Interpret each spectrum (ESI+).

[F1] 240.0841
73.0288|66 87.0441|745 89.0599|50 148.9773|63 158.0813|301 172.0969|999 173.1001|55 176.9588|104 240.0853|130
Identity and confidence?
Best ion formula, uncertain: C9H15NNaO5+. This ion alone may not settle the call. Eluted at 7.4 min.
Assigned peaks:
240.0853 = C9H15NNaO5+ (precursor)
172.0969 = C8H14NO3+
158.0813 = C7H12NO3+
89.0599 = C4H9O2+
87.0441 = C4H7O2+
73.0288 = C3H5O2+

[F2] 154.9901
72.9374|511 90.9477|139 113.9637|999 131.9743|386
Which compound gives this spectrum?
Reads as inorganic or metal-containing ion. Eluted at 7.4 min.

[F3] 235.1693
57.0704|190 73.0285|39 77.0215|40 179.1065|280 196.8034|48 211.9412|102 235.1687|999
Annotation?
Tentatively 3,5-Ditert-butyl-4-hydroxybenzaldehyde, CC(C)(C)c1cc(C=O)cc(C(C)(C)C)c1O (C15H22O2, [M+H]+). Eluted at 7.4 min.
Ranked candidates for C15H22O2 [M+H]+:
3,5-Ditert-butyl-4-hydroxybenzaldehyde, CC(C)(C)c1cc(C=O)cc(C(C)(C)C)c1O (0.52)
3,5-Di-tert-butylsalicylaldehyde, CC(C)(C)c1cc(C=O)c(O)c(C(C)(C)C)c1 (0.09)
something else (0.39)
Assigned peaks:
235.1687 = C15H23O2+ (precursor)
179.1065 = C11H15O2+
73.0285 = C3H5O2+
57.0704 = C4H9+

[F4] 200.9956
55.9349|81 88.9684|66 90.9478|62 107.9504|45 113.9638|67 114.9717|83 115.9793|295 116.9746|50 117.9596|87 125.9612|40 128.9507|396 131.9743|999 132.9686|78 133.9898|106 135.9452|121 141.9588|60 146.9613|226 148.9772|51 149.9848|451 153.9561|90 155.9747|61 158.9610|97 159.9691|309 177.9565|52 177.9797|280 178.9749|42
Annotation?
Reads as inorganic or metal-containing ion. Eluted at 7.4 min.

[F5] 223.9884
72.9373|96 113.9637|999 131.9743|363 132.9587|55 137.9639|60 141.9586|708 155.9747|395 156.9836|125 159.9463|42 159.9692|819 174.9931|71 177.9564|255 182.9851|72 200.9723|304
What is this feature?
Reads as inorganic or metal-containing ion. Eluted at 7.4 min.

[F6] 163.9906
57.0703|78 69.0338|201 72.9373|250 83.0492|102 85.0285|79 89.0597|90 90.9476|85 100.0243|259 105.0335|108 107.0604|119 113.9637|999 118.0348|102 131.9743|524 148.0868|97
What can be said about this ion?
Likely iron adduct ion: FeC5H6N3+. Eluted at 7.4 min.

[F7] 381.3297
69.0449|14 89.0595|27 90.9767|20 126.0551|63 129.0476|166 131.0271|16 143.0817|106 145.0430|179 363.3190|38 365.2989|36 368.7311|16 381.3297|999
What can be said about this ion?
Precursor loses H2O to 363.3190. No confident formula. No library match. Eluted at 7.4 min.

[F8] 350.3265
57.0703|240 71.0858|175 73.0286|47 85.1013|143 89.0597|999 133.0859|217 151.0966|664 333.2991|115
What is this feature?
Tentatively 2-[2-(2-tridecoxyethoxy)ethoxy]ethanol, CCCCCCCCCCCCCOCCOCCOCCO or a related isomer (C19H40O4, [M+NH4]+). Eluted at 7.5 min.
Ranked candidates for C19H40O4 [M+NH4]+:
2-[2-(2-tridecoxyethoxy)ethoxy]ethanol, CCCCCCCCCCCCCOCCOCCOCCO (0.58)
2-[2-[2-(11-methyldodecoxy)ethoxy]ethoxy]ethanol, CC(C)CCCCCCCCCCOCCOCCOCCO (0.07)
something else (0.35)
Assigned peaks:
333.2991 = C19H41O4+
151.0966 = C6H15O4+
85.1013 = C6H13+
73.0286 = C3H5O2+
71.0858 = C5H11+
57.0703 = C4H9+

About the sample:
Acquired on: Q Exactive
Run type: blank
Project: SEED - Fpr1
Tags: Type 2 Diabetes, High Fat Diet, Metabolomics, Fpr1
